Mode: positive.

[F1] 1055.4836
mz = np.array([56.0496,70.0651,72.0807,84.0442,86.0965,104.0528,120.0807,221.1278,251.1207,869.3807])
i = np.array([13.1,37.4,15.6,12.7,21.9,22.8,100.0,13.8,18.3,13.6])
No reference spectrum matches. No confident formula. Small ions: 120.0807 C8H10N+, 86.0965 C5H12N+, 84.0442 C4H6NO+, 72.0807 C4H10N+, 70.0651 C4H8N+, 56.0496 C3H6N+. tR 4.5 min.

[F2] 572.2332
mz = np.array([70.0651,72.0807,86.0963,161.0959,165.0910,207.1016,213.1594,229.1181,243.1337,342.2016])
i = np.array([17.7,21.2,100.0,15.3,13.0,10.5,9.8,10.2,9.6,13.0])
ann = ["","","","C11H13O+","C10H13O2+","C12H15O3+","","","",""]
The ion is C26H38NO13+. This scan alone may not settle the call. tR 4.5 min.

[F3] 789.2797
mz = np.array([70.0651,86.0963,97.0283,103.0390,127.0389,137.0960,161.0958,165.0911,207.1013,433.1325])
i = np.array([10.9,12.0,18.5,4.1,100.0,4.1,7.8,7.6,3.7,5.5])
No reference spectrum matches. No confident formula. Small ions: 165.0911 C10H13O2+, 127.0389 C6H7O3+, 97.0283 C5H5O2+, 86.0963 C5H12N+, 70.0651 C4H8N+. tR 4.5 min.

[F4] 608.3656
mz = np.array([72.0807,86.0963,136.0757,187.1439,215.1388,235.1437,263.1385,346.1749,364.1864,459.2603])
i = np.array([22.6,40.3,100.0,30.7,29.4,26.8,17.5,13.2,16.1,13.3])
ann = ["C4H10N+","C5H12N+","C8H10NO+","C9H19N2O2+","C10H19N2O3+","C13H19N2O2+","C14H19N2O3+","C18H24N3O4+","C18H26N3O5+","C24H35N4O5+"]
Ion C30H50N5O8+, likely [M+H]+ of C30H49N5O8; structure open. Likely class: Carboxylic acids and derivatives. tR 4.6 min.

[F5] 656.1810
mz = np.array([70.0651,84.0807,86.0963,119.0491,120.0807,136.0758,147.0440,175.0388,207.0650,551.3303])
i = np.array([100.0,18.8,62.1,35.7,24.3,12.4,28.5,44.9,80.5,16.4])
ann = ["","","","C8H7O+","","","C9H7O2+","C10H7O3+","C11H11O4+",""]
Ion formula probably C28H34NO17+. This scan alone may not settle the call. tR 4.6 min.

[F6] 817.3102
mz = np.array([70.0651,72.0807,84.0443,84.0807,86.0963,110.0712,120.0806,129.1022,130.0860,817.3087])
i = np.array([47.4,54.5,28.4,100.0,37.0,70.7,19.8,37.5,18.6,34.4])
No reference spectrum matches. No confident formula. Small ions: 130.0860 C6H12NO2+, 129.1022 C6H13N2O+, 120.0806 C8H10N+, 110.0712 C5H8N3+, 86.0963 C5H12N+, 84.0807 C5H10N+, 84.0443 C4H6NO+, 72.0807 C4H10N+, 70.0651 C4H8N+. tR 4.6 min.

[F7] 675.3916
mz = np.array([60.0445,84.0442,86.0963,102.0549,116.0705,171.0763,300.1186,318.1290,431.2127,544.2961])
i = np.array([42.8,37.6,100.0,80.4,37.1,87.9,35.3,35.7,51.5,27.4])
ann = ["C2H6NO+","C4H6NO+","C5H12N+","C4H8NO2+","C5H10NO2+","C7H11N2O3+","C12H18N3O6+","C12H20N3O7+","C18H31N4O8+","C24H42N5O9+"]
Ion C30H55N6O11+, likely [M+H]+ of C30H54N6O11; structure open. Likely class: Carboxylic acids and derivatives. tR 4.6 min.

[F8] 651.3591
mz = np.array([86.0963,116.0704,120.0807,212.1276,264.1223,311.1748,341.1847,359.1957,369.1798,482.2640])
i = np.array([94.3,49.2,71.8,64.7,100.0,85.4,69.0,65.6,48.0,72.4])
ann = ["C5H12N+","C5H10NO2+","C8H10N+","C11H18NO3+","C14H18NO4+","C19H23N2O2+","C20H25N2O3+","C20H27N2O4+","C21H25N2O4+",""]
Ion formula probably C32H51N4O10+. tR 4.6 min.

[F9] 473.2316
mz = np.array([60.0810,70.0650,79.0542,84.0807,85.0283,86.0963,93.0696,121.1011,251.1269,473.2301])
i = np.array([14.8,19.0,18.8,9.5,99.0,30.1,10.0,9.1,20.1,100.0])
ann = ["C3H10N+","C4H8N+","C6H7+","C5H10N+","C4H5O2+","C5H12N+","C7H9+","C9H13+","C14H19O4+","C22H37N2O7S+ precursor"]
Ion formula probably C22H37N2O7S+. This scan alone may not settle the call. tR 4.6 min.

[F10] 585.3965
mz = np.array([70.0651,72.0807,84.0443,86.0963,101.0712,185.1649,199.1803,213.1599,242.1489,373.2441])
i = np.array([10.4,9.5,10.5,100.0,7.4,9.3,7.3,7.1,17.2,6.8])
ann = ["C4H8N+","C4H10N+","C4H6NO+","C5H12N+","C4H9N2O+","C10H21N2O+","C11H23N2O+","C11H21N2O2+","C11H20N3O3+","C17H33N4O5+"]
[M+H]+ of C28H52N6O7; a weak lead is CC(C)CC(N)C(=O)NC(C(=O)NC(CCC(N)=O)C(=O)NC(CC(C)C)C(=O)NC(CC(C)C)C(=O)O)C(C)C or something close to it. Likely class: Carboxylic acids and derivatives. tR 4.6 min.

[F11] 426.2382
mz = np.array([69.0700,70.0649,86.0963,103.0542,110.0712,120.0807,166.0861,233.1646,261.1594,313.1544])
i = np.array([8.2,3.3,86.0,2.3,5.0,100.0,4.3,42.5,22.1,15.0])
ann = ["C5H9+","","C5H12N+","","C5H8N3+","C8H10N+","C9H12NO2+","C14H21N2O+","C15H21N2O2+","C18H21N2O3+"]
[M+H]+ of C24H31N3O4; a weak lead is Leu-Phe-Phe, CC(C)CC(N)C(=O)NC(Cc1ccccc1)C(=O)NC(Cc1ccccc1)C(=O)O or something close to it. tR 4.6 min.
Chance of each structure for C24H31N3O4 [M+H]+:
- Phe-Leu-Phe, CC(C)CC(NC(=O)C(N)Cc1ccccc1)C(=O)NC(Cc1ccccc1)C(=O)O, p=25%
- Leu-Phe-Phe, CC(C)CC(N)C(=O)NC(Cc1ccccc1)C(=O)NC(Cc1ccccc1)C(=O)O, p=14%
- Phe-Phe-Leu, CC(C)CC(NC(=O)C(Cc1ccccc1)NC(=O)C(N)Cc1ccccc1)C(=O)O, p=4%
- Phe-Ile-Phe, CCC(C)C(NC(=O)C(N)Cc1ccccc1)C(=O)NC(Cc1ccccc1)C(=O)O, p=3%
- other, p=54%

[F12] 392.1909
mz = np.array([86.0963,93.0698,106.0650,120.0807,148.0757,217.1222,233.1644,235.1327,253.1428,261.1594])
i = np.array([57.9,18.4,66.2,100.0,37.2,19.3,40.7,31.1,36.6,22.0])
ann = ["","C7H9+","","","","C14H17O2+","","C14H19O3+","C14H21O4+",""]
Ion formula probably C17H30NO9+. tR 4.7 min.

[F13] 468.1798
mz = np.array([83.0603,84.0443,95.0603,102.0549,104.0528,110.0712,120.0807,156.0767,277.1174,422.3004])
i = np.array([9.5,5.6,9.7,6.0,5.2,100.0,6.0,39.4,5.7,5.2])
ann = ["C4H7N2+","C4H6NO+","C5H7N2+","C4H8NO2+","C4H10NS+","C5H8N3+","C8H10N+","C6H10N3O2+","C14H17N2O4+",""]
Ion C21H30N3O7S+, likely [M+H]+ of C21H29N3O7S; structure open. This scan alone may not settle the call. tR 4.7 min.
Chance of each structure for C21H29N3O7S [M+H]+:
- CSCCC(NC(C)=O)C(=O)NC(CCC(=O)O)C(=O)NC(Cc1ccccc1)C(=O)O (in silico), p=16%
- other, p=84%

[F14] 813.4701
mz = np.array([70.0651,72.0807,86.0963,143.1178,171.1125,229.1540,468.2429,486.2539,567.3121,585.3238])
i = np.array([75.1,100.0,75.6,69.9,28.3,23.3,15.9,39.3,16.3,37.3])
ann = ["C4H8N+","C4H10N+","C5H12N+","C7H15N2O+","C8H15N2O2+","C11H21N2O3+","C20H38NO11+","","","C26H45N6O9+"]
Ion C37H65N8O12+, likely [M+H]+ of C37H64N8O12; structure open. tR 4.7 min.

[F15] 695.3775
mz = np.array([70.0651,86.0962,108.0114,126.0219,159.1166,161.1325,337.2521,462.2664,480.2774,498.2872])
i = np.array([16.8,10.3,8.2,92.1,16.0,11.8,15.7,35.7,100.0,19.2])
ann = ["C4H8N+","C5H12N+","C2H6NO2S+","C2H8NO3S+","C12H15+","C12H17+","","","","C26H44NO6S+"]
Ion C32H59N2O12S+, likely [M+NH4]+ of C32H55NO12S; structure open. Likely class: Steroids and steroid derivatives. tR 4.7 min.

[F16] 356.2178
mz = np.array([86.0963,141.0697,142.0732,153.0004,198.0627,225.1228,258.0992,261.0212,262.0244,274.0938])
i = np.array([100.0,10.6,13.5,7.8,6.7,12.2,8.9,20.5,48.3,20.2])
ann = ["C5H12N+","C11H9+","","","","C11H17N2O3+","","","",""]
Ion formula probably C17H30N3O5+. Another ion of the same compound would help confirm this. tR 4.7 min.

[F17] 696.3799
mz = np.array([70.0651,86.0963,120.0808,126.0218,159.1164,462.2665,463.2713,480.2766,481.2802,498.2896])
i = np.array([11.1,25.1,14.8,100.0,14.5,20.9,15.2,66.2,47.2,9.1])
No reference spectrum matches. No confident formula. Small ions: 159.1164 C12H15+, 120.0808 C8H10N+, 86.0963 C5H12N+, 70.0651 C4H8N+. tR 4.7 min.

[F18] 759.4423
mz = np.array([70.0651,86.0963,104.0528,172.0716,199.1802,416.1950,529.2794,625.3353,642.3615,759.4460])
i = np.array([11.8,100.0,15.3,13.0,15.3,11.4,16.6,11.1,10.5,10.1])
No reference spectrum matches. Candidate ion formulas, none certain: C41H63N2O11+ (score 0.09, explains 89%). Small ions: 172.0716 C6H10N3O3+, 86.0963 C5H12N+, 70.0651 C4H8N+. tR 4.7 min.

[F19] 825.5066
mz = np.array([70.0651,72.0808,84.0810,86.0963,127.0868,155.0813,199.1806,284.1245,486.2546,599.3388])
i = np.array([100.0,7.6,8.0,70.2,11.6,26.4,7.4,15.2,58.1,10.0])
ann = ["C4H8N+","C4H10N+","C5H10N+","C5H12N+","C6H11N2O+","C7H11N2O2+","C11H23N2O+","","C21H36N5O8+","C27H47N6O9+"]
Ion formula probably C39H69N8O11+. This scan alone may not settle the call. tR 4.7 min.

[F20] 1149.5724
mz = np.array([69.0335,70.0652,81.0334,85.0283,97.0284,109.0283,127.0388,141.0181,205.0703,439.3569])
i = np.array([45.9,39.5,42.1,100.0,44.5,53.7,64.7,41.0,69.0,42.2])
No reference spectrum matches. No confident formula. Small ions: 141.0181 C6H5O4+, 127.0388 C6H7O3+, 109.0283 C6H5O2+, 97.0284 C5H5O2+, 85.0283 C4H5O2+, 81.0334 C5H5O+, 70.0652 C4H8N+, 69.0335 C4H5O+. tR 4.7 min.

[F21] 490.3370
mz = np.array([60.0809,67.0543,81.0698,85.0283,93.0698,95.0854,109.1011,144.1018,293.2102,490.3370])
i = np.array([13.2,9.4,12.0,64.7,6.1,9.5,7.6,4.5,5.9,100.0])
ann = ["C3H10N+","C5H7+","C6H9+","C4H5O2+","C7H9+","C7H11+","C8H13+","C7H14NO2+","","C25H48NO8+ precursor"]
A weak lead: CAR 18:1;O4, C25H47NO8, [M+H]+. tR 4.8 min.

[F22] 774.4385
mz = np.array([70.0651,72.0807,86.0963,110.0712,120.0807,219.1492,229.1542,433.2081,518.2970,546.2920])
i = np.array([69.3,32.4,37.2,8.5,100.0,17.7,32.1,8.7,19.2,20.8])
ann = ["C4H8N+","C4H10N+","C5H12N+","C5H8N3+","C8H10N+","C13H19N2O+","C11H21N2O3+","C21H29N4O6+","","C27H40N5O7+"]
Ion C38H60N7O10+, likely [M+H]+ of C38H59N7O10; structure open. tR 4.8 min.

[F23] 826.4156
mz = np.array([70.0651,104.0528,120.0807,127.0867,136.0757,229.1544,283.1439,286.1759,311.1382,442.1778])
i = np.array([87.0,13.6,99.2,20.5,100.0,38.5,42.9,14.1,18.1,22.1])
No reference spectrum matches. No confident formula. Small ions: 136.0757 C8H10NO+, 127.0867 C6H11N2O+, 120.0807 C8H10N+, 70.0651 C4H8N+. tR 4.8 min.

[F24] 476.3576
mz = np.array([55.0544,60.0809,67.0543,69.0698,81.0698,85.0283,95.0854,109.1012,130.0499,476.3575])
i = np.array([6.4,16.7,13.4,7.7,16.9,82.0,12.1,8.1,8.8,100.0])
ann = ["C4H7+","C3H10N+","C5H7+","C5H9+","C6H9+","C4H5O2+","C7H11+","C8H13+","C5H8NO3+","C25H50NO7+ precursor"]
A weak lead: CAR 18:0;O3, C25H49NO7, [M+H]+. tR 4.8 min.

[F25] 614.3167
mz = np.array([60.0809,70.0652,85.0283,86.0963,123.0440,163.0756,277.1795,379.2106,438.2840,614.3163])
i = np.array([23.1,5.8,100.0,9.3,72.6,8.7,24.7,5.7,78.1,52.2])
ann = ["C3H10N+","C4H8N+","C4H5O2+","C5H12N+","C7H7O2+","C10H11O2+","C17H25O3+","C21H31O6+","C24H40NO6+","C30H48NO12+ precursor"]
Ion C30H48NO12+, likely [M+H]+ of C30H47NO12; structure open. tR 4.8 min.
Chance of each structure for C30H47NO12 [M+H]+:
- C[N+](C)(C)CC(CC(=O)[O-])OC(=O)CCCCCCCCCCc1cc(O)cc(OC2OC(C(=O)O)C(O)C(O)C2O)c1 (in silico), p=17%
- other, p=83%

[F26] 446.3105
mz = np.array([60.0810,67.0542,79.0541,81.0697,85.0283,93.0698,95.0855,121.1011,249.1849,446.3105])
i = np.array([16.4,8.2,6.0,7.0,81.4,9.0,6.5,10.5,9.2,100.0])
ann = ["C3H10N+","C5H7+","C6H7+","C6H9+","C4H5O2+","C7H9+","C7H11+","C9H13+","","C23H44NO7+ precursor"]
A weak lead: CAR 16:1;O3, C23H43NO7, [M+H]+. tR 4.8 min.

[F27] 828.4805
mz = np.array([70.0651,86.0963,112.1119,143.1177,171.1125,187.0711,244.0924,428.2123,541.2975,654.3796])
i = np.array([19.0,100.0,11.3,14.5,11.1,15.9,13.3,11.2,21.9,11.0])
ann = ["C4H8N+","C5H12N+","C7H14N+","C7H15N2O+","C8H15N2O2+","C7H11N2O4+","C9H14N3O5+","","",""]
Ion C37H66N9O12+, likely [M+H]+ of C37H65N9O12; structure open. tR 4.9 min.

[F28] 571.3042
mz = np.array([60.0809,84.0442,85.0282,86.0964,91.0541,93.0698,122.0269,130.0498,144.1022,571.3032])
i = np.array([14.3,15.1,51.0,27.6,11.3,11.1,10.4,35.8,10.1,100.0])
ann = ["C3H10N+","C4H6NO+","C4H5O2+","C5H12N+","C7H7+","C7H9+","C3H8NO2S+","C5H8NO3+","C7H14NO2+","C28H47N2O8S+ precursor"]
Ion formula probably C28H47N2O8S+. Another ion of the same compound would help confirm this. tR 4.9 min.

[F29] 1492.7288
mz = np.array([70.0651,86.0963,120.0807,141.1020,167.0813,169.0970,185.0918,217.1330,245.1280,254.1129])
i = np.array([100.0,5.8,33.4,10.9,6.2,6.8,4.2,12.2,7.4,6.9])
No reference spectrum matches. No confident formula. Small ions: 169.0970 C8H13N2O2+, 167.0813 C8H11N2O2+, 141.1020 C7H13N2O+, 120.0807 C8H10N+, 86.0963 C5H12N+, 70.0651 C4H8N+. tR 4.9 min.

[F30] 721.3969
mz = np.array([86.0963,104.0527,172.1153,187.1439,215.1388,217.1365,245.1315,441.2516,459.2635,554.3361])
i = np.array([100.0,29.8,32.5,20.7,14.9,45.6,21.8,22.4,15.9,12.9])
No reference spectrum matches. No confident formula. Small ions: 86.0963 C5H12N+. tR 4.9 min.

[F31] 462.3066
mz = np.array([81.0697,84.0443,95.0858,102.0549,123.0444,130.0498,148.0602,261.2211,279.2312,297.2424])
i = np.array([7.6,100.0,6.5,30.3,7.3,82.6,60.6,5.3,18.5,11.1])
ann = ["C6H9+","C4H6NO+","C7H11+","C4H8NO2+","C7H7O2+","C5H8NO3+","C5H10NO4+","","C18H31O2+","C18H33O3+"]
Ion C23H44NO8+, likely [M+H]+ of C23H43NO8; structure open. tR 4.9 min.
Chance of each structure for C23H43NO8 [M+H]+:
- O=C(O)CCC(NC(=O)CCCCCCCC(O)C(O)CCCCCCCCO)C(=O)O (in silico), p=15%
- other, p=85%

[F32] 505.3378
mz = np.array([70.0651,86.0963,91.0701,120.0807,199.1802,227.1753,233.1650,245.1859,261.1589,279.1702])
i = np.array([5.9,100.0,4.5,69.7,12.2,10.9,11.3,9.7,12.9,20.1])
ann = ["C4H8N+","C5H12N+","","C8H10N+","C11H23N2O+","C12H23N2O2+","C14H21N2O+","C12H25N2O3+","C15H21N2O2+","C15H23N2O3+"]
[M+H]+ of C27H44N4O5; a weak lead is CC(C)CC(N)C(=O)NC(CC(C)C)C(=O)NC(CC(C)C)C(=O)NC(Cc1ccccc1)C(=O)O or something close to it. tR 5.0 min.
Chance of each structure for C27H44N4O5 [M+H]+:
- CC(C)CC(N)C(=O)NC(CC(C)C)C(=O)NC(CC(C)C)C(=O)NC(Cc1ccccc1)C(=O)O, p=15%
- CCC(C)C(N)C(=O)NC(C(=O)NC(C(=O)NC(Cc1ccccc1)C(=O)O)C(C)CC)C(C)CC, p=6%
- other, p=79%

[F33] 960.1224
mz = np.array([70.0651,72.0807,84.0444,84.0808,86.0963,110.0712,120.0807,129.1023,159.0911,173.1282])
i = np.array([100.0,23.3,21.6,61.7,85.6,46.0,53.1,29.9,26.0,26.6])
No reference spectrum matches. No confident formula. Small ions: 173.1282 C8H17N2O2+, 159.0911 C10H11N2+, 129.1023 C6H13N2O+, 120.0807 C8H10N+, 110.0712 C5H8N3+, 86.0963 C5H12N+, 84.0808 C5H10N+, 84.0444 C4H6NO+, 72.0807 C4H10N+, 70.0651 C4H8N+. tR 5.0 min.

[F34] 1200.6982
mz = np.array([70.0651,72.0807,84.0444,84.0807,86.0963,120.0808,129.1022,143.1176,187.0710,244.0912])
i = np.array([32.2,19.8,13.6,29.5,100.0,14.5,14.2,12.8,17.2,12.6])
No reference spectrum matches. No confident formula. Small ions: 143.1176 C7H15N2O+, 129.1022 C6H13N2O+, 120.0808 C8H10N+, 86.0963 C5H12N+, 84.0807 C5H10N+, 84.0444 C4H6NO+, 72.0807 C4H10N+, 70.0651 C4H8N+. tR 5.0 min.

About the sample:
Organism or sample type: Mus musculus
Mass spectrometer: Q Exactive
Extract: 70% methanol
Material: cecum
Dataset: BAAT knockout mouse metabolome
